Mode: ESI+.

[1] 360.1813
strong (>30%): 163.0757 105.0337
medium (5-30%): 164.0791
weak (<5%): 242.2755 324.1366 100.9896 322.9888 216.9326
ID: Fragments: 163.0757 C10H11O2+, 105.0337 C7H5O+. Tentatively Di(propylene glycol) dibenzoate, CC(COCC(C)OC(=O)c1ccccc1)OC(=O)c1ccccc1 (C20H22O5, [M+NH4]+). Likely class: Benzene and substituted derivatives. It comes off at 2 s.
Possible structures for C20H22O5 [M+NH4]+ (probability): 0.62 Di(propylene glycol) dibenzoate, CC(COCC(C)OC(=O)c1ccccc1)OC(=O)c1ccccc1; 0.14 2-(2-benzoyloxypropoxy)propyl benzoate, CC(COC(=O)c1ccccc1)OCC(C)OC(=O)c1ccccc1; 0.06 2-(1-benzoyloxypropan-2-yloxy)propyl benzoate, CC(COC(=O)c1ccccc1)OC(C)COC(=O)c1ccccc1; 0.04 3-(3-benzoyloxypropoxy)propyl benzoate, O=C(OCCCOCCCOC(=O)c1ccccc1)c1ccccc1; 0.14 not listed

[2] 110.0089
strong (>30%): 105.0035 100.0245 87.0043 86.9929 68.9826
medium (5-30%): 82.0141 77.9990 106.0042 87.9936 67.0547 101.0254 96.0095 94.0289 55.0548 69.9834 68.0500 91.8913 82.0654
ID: Reads as magnesium adduct ion (MgC3H4NO2+). It comes off at 4 s.

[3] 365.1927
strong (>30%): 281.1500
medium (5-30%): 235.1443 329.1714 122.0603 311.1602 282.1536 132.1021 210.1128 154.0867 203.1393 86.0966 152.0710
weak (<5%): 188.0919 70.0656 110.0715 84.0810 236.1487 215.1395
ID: Fragments: 329.1714 C15H25N2O6+, 281.1500 C14H21N2O4+, 235.1443 C13H19N2O2+, 122.0603 C7H8NO+. C15H29N2O8+; most likely C15H28N2O8 as [M+H]+. No structure assigned. It comes off at 36 s.

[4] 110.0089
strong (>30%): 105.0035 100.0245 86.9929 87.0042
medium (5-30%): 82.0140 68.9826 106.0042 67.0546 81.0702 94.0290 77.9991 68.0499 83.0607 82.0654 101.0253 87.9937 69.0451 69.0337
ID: Reads as magnesium adduct ion (MgC3H4NO2+). It comes off at 39 s.

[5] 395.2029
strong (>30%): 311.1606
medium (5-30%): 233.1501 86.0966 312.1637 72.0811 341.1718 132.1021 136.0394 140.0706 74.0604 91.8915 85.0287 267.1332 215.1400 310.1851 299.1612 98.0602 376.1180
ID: Main product ions: 311.1606 C15H23N2O5+, 233.1501 C10H21N2O4+, 86.0966 C5H12N+. Ion formula probably C16H31N2O9+. It comes off at 42 s.
Possible structures for C16H30N2O9 [M+H]+ (probability): 0.06 COC(=O)C(NC(=O)C(N)C(C)OC1OC(CO)C(O)C(O)C1O)C(C)C; 0.04 NC(CCCCNC(=O)CCCOC1OC(CO)C(O)C(O)C1O)C(=O)O; 0.90 not listed

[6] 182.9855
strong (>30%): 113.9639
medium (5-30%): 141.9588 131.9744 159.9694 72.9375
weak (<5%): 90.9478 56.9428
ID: Likely inorganic or metal-containing ion. It comes off at 44 s.

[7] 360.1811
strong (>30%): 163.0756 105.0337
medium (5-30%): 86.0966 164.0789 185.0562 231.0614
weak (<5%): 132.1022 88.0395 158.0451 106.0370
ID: Tentatively Di(propylene glycol) dibenzoate, CC(COCC(C)OC(=O)c1ccccc1)OC(=O)c1ccccc1 (C20H22O5, [M+NH4]+). Likely class: Benzene and substituted derivatives. It comes off at 44 s.
Possible structures for C20H22O5 [M+NH4]+ (probability): 0.61 Di(propylene glycol) dibenzoate, CC(COCC(C)OC(=O)c1ccccc1)OC(=O)c1ccccc1; 0.14 2-(2-benzoyloxypropoxy)propyl benzoate, CC(COC(=O)c1ccccc1)OCC(C)OC(=O)c1ccccc1; 0.06 2-(1-benzoyloxypropan-2-yloxy)propyl benzoate, CC(COC(=O)c1ccccc1)OC(C)COC(=O)c1ccccc1; 0.04 3-(3-benzoyloxypropoxy)propyl benzoate, O=C(OCCCOCCCOC(=O)c1ccccc1)c1ccccc1; 0.15 not listed

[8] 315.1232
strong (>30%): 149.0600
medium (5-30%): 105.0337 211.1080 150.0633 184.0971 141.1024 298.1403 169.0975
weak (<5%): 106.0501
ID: Tentatively Diethylene glycol dibenzoate, O=C(OCCOCCOC(=O)c1ccccc1)c1ccccc1 (C18H18O5, [M+H]+). This scan alone may not settle the call. It comes off at 46 s.
Possible structures for C18H18O5 [M+H]+ (probability): 0.56 Diethylene glycol dibenzoate, O=C(OCCOCCOC(=O)c1ccccc1)c1ccccc1; 0.44 not listed

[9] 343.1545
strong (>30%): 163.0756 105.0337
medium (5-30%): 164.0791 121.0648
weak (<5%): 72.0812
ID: Assigned ions: 163.0756 C10H11O2+, 121.0648 C8H9O+, 105.0337 C7H5O+. Tentatively Di(propylene glycol) dibenzoate, CC(COCC(C)OC(=O)c1ccccc1)OC(=O)c1ccccc1 (C20H22O5, [M+H]+). Likely class: Benzene and substituted derivatives. It comes off at 47 s.
Possible structures for C20H22O5 [M+H]+ (probability): 0.60 Di(propylene glycol) dibenzoate, CC(COCC(C)OC(=O)c1ccccc1)OC(=O)c1ccccc1; 0.11 2-(2-benzoyloxypropoxy)propyl benzoate, CC(COC(=O)c1ccccc1)OCC(C)OC(=O)c1ccccc1; 0.10 3-(3-benzoyloxypropoxy)propyl benzoate, O=C(OCCCOCCCOC(=O)c1ccccc1)c1ccccc1; 0.09 2-(1-benzoyloxypropan-2-yloxy)propyl benzoate, CC(COC(=O)c1ccccc1)OC(C)COC(=O)c1ccccc1; 0.10 not listed

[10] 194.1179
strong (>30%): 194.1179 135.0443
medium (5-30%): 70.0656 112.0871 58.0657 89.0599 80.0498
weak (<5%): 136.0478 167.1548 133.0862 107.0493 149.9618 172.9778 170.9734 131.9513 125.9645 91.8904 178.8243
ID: Assigned ions: 135.0443 C8H7O2+, 70.0656 C4H8N+, 58.0657 C3H8N+. C11H16NO2+; most likely C11H15NO2 as [M+H]+. No structure assigned. It comes off at 51 s.
Possible structures for C11H15NO2 [M+H]+ (probability): 0.07 Butyl 4-aminobenzoate, CCCCOC(=O)c1ccc(N)cc1; 0.04 CCC(N)Cc1ccc2cc1OCO2; 0.03 CNC(C)Cc1cccc(C(=O)O)c1 (in silico); 0.86 not listed

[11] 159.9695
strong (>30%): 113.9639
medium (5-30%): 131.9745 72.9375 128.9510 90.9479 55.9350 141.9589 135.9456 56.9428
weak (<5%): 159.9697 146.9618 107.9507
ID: Likely inorganic or metal-containing ion. It comes off at 51 s.

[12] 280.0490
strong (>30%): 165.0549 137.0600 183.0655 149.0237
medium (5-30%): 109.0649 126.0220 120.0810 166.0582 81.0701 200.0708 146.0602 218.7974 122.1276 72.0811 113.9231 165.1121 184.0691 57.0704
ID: Peaks explained: 183.0655 C9H11O4+, 149.0237 C8H5O3+, 137.0600 C8H9O2+, 109.0649 C7H9O+. Ion formula probably C9H14NO7S+. It comes off at 52 s.
Possible structures for C9H10O7S [M+NH4]+ (probability): 0.14 3-(3-hydroxy-5-sulfooxyphenyl)propanoic acid, O=C(O)CCc1cc(O)cc(OS(=O)(=O)O)c1; 0.06 3-(3,5-dihydroxyphenyl)-1-propanoic acid sulphate, O=C(CCc1cc(O)cc(O)c1)OS(=O)(=O)O; 0.80 not listed

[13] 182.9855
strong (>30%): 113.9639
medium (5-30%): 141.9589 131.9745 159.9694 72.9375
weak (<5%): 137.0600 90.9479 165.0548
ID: Likely inorganic or metal-containing ion. It comes off at 54 s.

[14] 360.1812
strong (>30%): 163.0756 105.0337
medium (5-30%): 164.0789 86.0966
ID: Main product ions: 163.0756 C10H11O2+, 105.0337 C7H5O+. Tentatively Di(propylene glycol) dibenzoate, CC(COCC(C)OC(=O)c1ccccc1)OC(=O)c1ccccc1 (C20H22O5, [M+NH4]+). Likely class: Benzene and substituted derivatives. It comes off at 56 s.
Possible structures for C20H22O5 [M+NH4]+ (probability): 0.63 Di(propylene glycol) dibenzoate, CC(COCC(C)OC(=O)c1ccccc1)OC(=O)c1ccccc1; 0.14 2-(2-benzoyloxypropoxy)propyl benzoate, CC(COC(=O)c1ccccc1)OCC(C)OC(=O)c1ccccc1; 0.06 2-(1-benzoyloxypropan-2-yloxy)propyl benzoate, CC(COC(=O)c1ccccc1)OC(C)COC(=O)c1ccccc1; 0.04 3-(3-benzoyloxypropoxy)propyl benzoate, O=C(OCCCOCCCOC(=O)c1ccccc1)c1ccccc1; 0.13 not listed

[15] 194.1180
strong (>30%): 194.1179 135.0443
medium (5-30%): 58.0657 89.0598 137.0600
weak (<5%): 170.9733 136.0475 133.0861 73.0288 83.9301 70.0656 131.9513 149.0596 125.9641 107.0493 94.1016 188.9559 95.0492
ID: Ion formula probably C11H16NO2+. It comes off at 61 s.
Possible structures for C11H16NO2 [M]+ (probability): 0.37 (3-carboxyphenyl)methyl-trimethylazanium, C[N+](C)(C)Cc1cccc(C(=O)O)c1; 0.05 (4-carboxyphenyl)methyl-trimethylazanium, C[N+](C)(C)Cc1ccc(C(=O)O)cc1; 0.58 not listed

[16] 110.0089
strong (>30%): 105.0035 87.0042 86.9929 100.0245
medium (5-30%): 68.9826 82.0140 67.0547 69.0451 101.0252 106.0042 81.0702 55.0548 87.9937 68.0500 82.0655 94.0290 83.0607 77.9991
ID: Reads as magnesium adduct ion (MgC3H4NO2+). It comes off at 62 s.

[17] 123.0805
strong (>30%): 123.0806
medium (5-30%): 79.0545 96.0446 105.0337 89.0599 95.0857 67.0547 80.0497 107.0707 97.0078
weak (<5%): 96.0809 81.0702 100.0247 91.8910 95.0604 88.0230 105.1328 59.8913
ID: C8H11O+; most likely C8H10O as [M+H]+. No structure assigned. It comes off at 64 s.

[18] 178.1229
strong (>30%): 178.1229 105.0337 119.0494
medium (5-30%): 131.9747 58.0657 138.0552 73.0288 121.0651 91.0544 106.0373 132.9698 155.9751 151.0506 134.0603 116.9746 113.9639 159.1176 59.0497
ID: Assigned ions: 119.0494 C8H7O+, 105.0337 C7H5O+. Ion formula probably C11H16NO+. It comes off at 65 s.
Possible structures for C11H16NO [M]+ (probability): 0.10 trimethyl(phenacyl)azanium, C[N+](C)(C)CC(=O)c1ccccc1; 0.90 not listed

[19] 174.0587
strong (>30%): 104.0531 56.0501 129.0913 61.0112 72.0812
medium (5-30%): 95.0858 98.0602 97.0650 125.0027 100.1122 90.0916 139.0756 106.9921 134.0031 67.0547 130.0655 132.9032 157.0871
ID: Fragment formulas: 104.0531 C4H10NS+, 61.0112 C2H5S+, 56.0501 C3H6N+. Tentatively N-acetyl-dl-methionine, CSCCC(NC(C)=O)C(=O)O (C7H13NO3S, [M+H-H2O]+). Likely class: Carboxylic acids and derivatives. It comes off at 67 s.
Possible structures for C7H13NO3S [M+H-H2O]+ (probability): 0.69 N-acetyl-dl-methionine, CSCCC(NC(C)=O)C(=O)O; 0.31 not listed

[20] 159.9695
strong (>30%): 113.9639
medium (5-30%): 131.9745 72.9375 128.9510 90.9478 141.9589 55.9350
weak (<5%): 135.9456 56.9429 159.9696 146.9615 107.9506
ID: Likely inorganic or metal-containing ion. It comes off at 67 s.

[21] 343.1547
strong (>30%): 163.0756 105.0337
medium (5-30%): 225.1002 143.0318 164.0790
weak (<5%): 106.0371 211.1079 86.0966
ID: Tentatively Di(propylene glycol) dibenzoate, CC(COCC(C)OC(=O)c1ccccc1)OC(=O)c1ccccc1 or a related isomer (C20H22O5, [M+H]+). This scan alone may not settle the call. It comes off at 69 s.
Possible structures for C20H22O5 [M+H]+ (probability): 0.39 Di(propylene glycol) dibenzoate, CC(COCC(C)OC(=O)c1ccccc1)OC(=O)c1ccccc1; 0.22 2-(2-benzoyloxypropoxy)propyl benzoate, CC(COC(=O)c1ccccc1)OCC(C)OC(=O)c1ccccc1; 0.10 3-(3-benzoyloxypropoxy)propyl benzoate, O=C(OCCCOCCCOC(=O)c1ccccc1)c1ccccc1; 0.03 3-(2-benzoyloxypropoxy)propyl benzoate, CC(COCCCOC(=O)c1ccccc1)OC(=O)c1ccccc1; 0.26 not listed

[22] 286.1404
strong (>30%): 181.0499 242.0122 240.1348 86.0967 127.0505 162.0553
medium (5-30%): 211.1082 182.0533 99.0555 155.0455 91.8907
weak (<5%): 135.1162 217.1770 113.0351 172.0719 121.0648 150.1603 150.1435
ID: Fragments: 240.1348 C11H18N3O3+, 181.0499 C9H9O4+. C12H20N3O5+; most likely C12H19N3O5 as [M+H]+. No structure assigned. It comes off at 70 s.

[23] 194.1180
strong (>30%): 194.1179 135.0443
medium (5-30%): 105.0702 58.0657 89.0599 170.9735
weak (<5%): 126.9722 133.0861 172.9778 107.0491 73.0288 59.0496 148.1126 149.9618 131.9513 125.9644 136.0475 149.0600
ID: Fragment formulas: 135.0443 C8H7O2+, 107.0491 C7H7O+, 105.0702 C8H9+, 73.0288 C3H5O2+, 59.0496 C3H7O+, 58.0657 C3H8N+. Ion formula probably C11H16NO2+. It comes off at 72 s.
Possible structures for C11H16NO2 [M]+ (probability): 0.36 (3-carboxyphenyl)methyl-trimethylazanium, C[N+](C)(C)Cc1cccc(C(=O)O)c1; 0.05 (4-carboxyphenyl)methyl-trimethylazanium, C[N+](C)(C)Cc1ccc(C(=O)O)cc1; 0.59 not listed

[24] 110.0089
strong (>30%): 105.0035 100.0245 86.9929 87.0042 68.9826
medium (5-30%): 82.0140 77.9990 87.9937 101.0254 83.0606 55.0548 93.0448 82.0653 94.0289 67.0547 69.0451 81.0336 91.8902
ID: Reads as magnesium adduct ion (MgC3H4NO2+). It comes off at 72 s.

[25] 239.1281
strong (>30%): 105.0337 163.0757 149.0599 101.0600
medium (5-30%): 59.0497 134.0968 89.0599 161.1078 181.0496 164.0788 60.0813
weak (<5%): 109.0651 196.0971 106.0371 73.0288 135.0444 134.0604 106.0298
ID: Assigned ions: 163.0757 C10H11O2+, 149.0599 C9H9O2+, 105.0337 C7H5O+, 101.0600 C5H9O2+, 89.0599 C4H9O2+, 59.0497 C3H7O+. Ion formula probably C13H19O4+. It comes off at 74 s.

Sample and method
Source: Mus musculus
Mass spectrometer: Q Exactive
Sample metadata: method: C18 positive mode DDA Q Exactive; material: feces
Title: Maternal Infant Mouse Antibiotics
Accession: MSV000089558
